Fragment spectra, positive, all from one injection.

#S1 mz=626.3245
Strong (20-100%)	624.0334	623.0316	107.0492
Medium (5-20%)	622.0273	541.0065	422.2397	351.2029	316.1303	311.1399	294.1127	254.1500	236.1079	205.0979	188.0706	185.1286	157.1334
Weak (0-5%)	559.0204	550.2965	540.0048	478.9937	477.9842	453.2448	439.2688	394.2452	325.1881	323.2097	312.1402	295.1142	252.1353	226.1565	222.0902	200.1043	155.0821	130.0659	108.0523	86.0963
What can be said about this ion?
Fragments with one fitting formula: 157.1334 C8H17N2O+, 107.0492 C7H7O+. RT 4.8 min.

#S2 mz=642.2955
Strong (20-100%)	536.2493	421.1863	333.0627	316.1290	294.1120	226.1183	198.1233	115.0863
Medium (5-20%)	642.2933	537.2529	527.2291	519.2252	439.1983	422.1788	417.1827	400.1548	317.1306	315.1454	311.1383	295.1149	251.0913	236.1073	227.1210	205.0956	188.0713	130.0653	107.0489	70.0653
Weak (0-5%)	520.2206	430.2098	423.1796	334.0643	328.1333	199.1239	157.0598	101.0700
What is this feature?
Fragments with one fitting formula: 130.0653 C9H8N+, 115.0863 C5H11N2O+, 70.0653 C4H8N+. RT 4.5 min.

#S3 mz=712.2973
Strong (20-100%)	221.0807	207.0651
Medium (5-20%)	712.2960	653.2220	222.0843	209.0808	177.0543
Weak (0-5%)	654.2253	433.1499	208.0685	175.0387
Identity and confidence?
Tentative composition C37H46NO13+. RT 4.7 min.
Annotated peaks: 177.0543 = C10H9O3+; 207.0651 = C11H11O4+; 209.0808 = C11H13O4+; 221.0807 = C12H13O4+; 653.2220 = C34H37O13+; 712.2960 = C37H46NO13+ precursor

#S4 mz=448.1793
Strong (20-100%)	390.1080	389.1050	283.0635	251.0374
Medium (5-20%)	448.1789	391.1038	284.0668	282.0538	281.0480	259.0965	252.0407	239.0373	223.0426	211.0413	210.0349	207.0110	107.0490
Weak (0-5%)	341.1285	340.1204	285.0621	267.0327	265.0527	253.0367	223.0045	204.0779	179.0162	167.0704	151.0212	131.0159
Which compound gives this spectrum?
Tentative composition C23H30NO6S+. RT 4.2 min.
Annotated peaks: 107.0490 = C7H7O+; 131.0159 = C5H7O2S+; 167.0704 = C9H11O3+; 207.0110 = C10H7O3S+; 223.0426 = C11H11O3S+; 239.0373 = C11H11O4S+; 251.0374 = C12H11O4S+; 259.0965 = C15H15O4+; 267.0327 = C12H11O5S+; 281.0480 = C13H13O5S+; 283.0635 = C13H15O5S+; 389.1050 = C20H21O6S+; 448.1789 = C23H30NO6S+ precursor
Chance of each structure for C23H30NO6S [M]+: COc1cc(C=C(SCc2ccc(O)cc2)C(=O)OCC[N+](C)(C)C)cc(OC)c1O (in silico): 0.15; none of these: 0.85

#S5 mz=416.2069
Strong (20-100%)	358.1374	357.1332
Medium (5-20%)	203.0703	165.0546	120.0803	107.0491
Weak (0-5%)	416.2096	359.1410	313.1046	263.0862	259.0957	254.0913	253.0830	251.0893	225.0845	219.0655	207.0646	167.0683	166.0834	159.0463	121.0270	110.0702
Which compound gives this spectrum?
Tentative composition C23H30NO6+. RT 4.1 min.
Annotated peaks: 107.0491 = C7H7O+; 120.0803 = C8H10N+; 165.0546 = C9H9O3+; 203.0703 = C12H11O3+; 357.1332 = C20H21O6+; 416.2096 = C23H30NO6+ precursor

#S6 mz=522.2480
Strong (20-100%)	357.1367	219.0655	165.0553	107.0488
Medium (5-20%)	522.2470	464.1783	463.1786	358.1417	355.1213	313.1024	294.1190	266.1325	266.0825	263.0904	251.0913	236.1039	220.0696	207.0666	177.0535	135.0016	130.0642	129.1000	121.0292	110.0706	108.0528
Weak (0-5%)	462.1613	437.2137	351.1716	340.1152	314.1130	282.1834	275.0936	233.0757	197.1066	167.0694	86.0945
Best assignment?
Fragments with one fitting formula: 130.0642 C9H8N+, 110.0706 C5H8N3+. RT 4.6 min.

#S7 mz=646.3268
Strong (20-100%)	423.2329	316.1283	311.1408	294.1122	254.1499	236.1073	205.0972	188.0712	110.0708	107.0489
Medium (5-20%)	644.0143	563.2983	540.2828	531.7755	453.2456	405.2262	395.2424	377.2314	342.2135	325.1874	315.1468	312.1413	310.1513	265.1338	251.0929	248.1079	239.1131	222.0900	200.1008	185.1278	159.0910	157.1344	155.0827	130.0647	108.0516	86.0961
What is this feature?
Fragments with one fitting formula: 159.0910 C10H11N2+, 130.0647 C9H8N+, 110.0708 C5H8N3+, 86.0961 C5H12N+. Possible markers: 110.0708 (histidine immonium). RT 4.5 min.

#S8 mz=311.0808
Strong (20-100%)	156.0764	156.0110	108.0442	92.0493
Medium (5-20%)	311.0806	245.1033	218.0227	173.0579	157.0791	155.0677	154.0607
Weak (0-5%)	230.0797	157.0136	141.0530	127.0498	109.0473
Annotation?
[M+H]+ of C12H14N4O4S, probably Sulfadimethoxine, COc1cc(NS(=O)(=O)c2ccc(N)cc2)nc(OC)n1. Likely class: Benzene and substituted derivatives. RT 4.6 min.
Annotated peaks: 92.0493 = C6H6N+ from *c1ccc(N)cc1; 108.0442 = C6H6NO+; 154.0607 = C6H8N3O2+ from *Nc1cc(OC)nc(OC)n1; 156.0110 = C6H6NO2S+ from *S(=O)(=O)c1ccc(N)cc1; 156.0764 = C6H10N3O2+ from *Nc1cc(OC)nc(OC)n1; 218.0227 = C6H8N3O4S+ from *S(=O)(=O)Nc1cc(OC)nc(OC)n1; 245.1033 = C12H13N4O2+; 311.0806 = C12H15N4O4S+ precursor
Chance of each structure for C12H14N4O4S [M+H]+: Sulfadimethoxine, COc1cc(NS(=O)(=O)c2ccc(N)cc2)nc(OC)n1: 0.79; sulphamoprine, COc1cc(OC)nc(NS(=O)(=O)c2ccc(N)cc2)n1: 0.09; Sulfadoxine, COc1ncnc(NS(=O)(=O)c2ccc(N)cc2)c1OC: 0.05; none of these: 0.07

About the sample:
Source given for the study: food metagenome
Instrument: maXis
Preparation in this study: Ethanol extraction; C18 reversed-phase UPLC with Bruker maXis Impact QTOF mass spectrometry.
Sample metadata: extract: ethanol; method: C18 RP-UPLC, Bruker maXis Impact QTOF; material: food
Title: ONR - Human Diet - QTOF
